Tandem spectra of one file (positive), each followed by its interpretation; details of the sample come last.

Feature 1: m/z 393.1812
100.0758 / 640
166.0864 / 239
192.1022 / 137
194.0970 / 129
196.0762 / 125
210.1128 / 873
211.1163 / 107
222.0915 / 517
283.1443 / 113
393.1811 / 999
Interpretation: [M+H]+ of C23H24N2O4, probably Oc1ccccc1OCCNCC(O)COc1cccc2[nH]c3ccccc3c12. Class: Indoles and derivatives. Estimated probability 0.70. Observed at 215 s.
Peaks: m/z 393.1811 C23H25N2O4+ precursor; m/z 283.1443 C17H19N2O2+ (*CCNCC(O)COc1cccc2[nH]c3ccccc3c12); m/z 222.0915 C15H12NO+; m/z 210.1128 C11H16NO3+ (*CC(O)CNCCOc1ccccc1O); m/z 196.0762 C13H10NO+ (*COc1cccc2[nH]c3ccccc3c12); m/z 194.0970 C14H12N+; m/z 192.1022 C11H14NO2+; m/z 166.0864 C9H12NO2+ (*CNCCOc1ccccc1O); m/z 100.0758 C5H10NO+
Structure candidates for C23H24N2O4 [M+H]+, most likely first: Oc1ccccc1OCCNCC(O)COc1cccc2[nH]c3ccccc3c12 0.70; something else 0.30

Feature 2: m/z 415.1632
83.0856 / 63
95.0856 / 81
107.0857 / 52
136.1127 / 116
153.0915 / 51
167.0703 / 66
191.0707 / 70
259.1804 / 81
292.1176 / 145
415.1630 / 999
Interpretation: [M+Na]+ of C23H24N2O4; best candidate, uncertain: Oc1ccccc1OCCNCC(O)COc1cccc2[nH]c3ccccc3c12. This ion alone may not settle the call. Estimated probability 0.65. Observed at 216 s.
Peaks: m/z 415.1630 C23H24N2NaO4+ precursor; m/z 292.1176 C16H17N2NaO2+•; m/z 191.0707 C11H11O3+; m/z 167.0703 C9H11O3+; m/z 153.0915 C9H13O2+; m/z 136.1127 C9H14N+; m/z 107.0857 C8H11+; m/z 95.0856 C7H11+; m/z 83.0856 C6H11+

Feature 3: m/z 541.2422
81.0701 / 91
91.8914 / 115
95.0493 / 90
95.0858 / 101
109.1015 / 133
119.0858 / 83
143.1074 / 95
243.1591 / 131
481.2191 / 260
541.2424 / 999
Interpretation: By mass alone: 119.0858 C9H11+, 109.1015 C8H13+, 95.0858 C7H11+, 95.0493 C6H7O+, 81.0701 C6H9+. No formula scored well. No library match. Observed at 238 s.

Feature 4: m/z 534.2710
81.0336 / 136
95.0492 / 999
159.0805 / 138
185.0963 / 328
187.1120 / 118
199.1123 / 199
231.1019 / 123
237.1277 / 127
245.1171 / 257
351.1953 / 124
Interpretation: Ion C28H40NO9+, likely [M+NH4]+ of C28H36O9; structure open. Estimated probability 0.89. Observed at 244 s.
Peaks: m/z 351.1953 C23H27O3+; m/z 245.1171 C15H17O3+; m/z 237.1277 C17H17O+; m/z 231.1019 C14H15O3+; m/z 199.1123 C14H15O+; m/z 187.1120 C13H15O+; m/z 185.0963 C13H13O+; m/z 159.0805 C11H11O+; m/z 95.0492 C6H7O+; m/z 81.0336 C5H5O+

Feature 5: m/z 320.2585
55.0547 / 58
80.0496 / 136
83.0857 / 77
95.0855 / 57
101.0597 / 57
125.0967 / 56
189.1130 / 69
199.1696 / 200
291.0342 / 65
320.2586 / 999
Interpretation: Ion C20H34NO2+, likely [M]+ of C20H34NO2; structure open. Estimated probability 0.84. Observed at 249 s.
Peaks: m/z 320.2586 C20H34NO2+ precursor; m/z 199.1696 C12H23O2+; m/z 125.0967 C8H13O+; m/z 101.0597 C5H9O2+; m/z 95.0855 C7H11+; m/z 83.0857 C6H11+; m/z 80.0496 C5H6N+; m/z 55.0547 C4H7+

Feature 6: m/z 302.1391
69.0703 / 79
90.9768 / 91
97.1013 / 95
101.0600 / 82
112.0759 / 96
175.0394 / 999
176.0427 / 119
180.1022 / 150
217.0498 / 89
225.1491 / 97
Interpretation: Tentative composition C17H20NO4+. Estimated probability 0.87. Observed at 252 s.
Peaks: m/z 217.0498 C12H9O4+ (loss of C5H11N); m/z 180.1022 C10H14NO2+; m/z 175.0394 C10H7O3+; m/z 112.0759 C6H10NO+; m/z 101.0600 C5H9O2+; m/z 97.1013 C7H13+; m/z 69.0703 C5H9+

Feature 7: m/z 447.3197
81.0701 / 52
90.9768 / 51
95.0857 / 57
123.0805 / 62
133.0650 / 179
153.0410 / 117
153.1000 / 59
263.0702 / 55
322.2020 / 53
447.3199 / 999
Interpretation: By mass alone: 123.0805 C8H11O+, 95.0857 C7H11+, 81.0701 C6H9+. No formula scored well. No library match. Observed at 270 s.

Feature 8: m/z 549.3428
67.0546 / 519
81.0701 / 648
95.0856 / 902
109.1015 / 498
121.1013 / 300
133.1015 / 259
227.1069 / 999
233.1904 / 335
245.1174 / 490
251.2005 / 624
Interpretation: Tentative composition C31H49O8+. Estimated probability 0.84. Observed at 279 s.
Peaks: m/z 251.2005 C16H27O2+; m/z 245.1174 C15H17O3+; m/z 233.1904 C16H25O+; m/z 227.1069 C15H15O2+; m/z 133.1015 C10H13+; m/z 121.1013 C9H13+; m/z 109.1015 C8H13+; m/z 95.0856 C7H11+; m/z 81.0701 C6H9+; m/z 67.0546 C5H7+

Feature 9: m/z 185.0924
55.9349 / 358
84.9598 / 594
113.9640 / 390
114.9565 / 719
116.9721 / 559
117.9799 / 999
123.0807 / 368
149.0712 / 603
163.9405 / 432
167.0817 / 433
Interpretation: Tentative composition C8H13N2O3+. This spectrum alone may not be enough to confirm it. Much of the strong signal is not assigned to this ion. Observed at 584 s.

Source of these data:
Organism: Homo sapiens
Mass spectrometer: Q Exactive
Study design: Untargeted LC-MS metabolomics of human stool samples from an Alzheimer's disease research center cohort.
Material: stool
Data set: U19 Stanford ADRC Samples
Keywords: metabolomics, stool samples
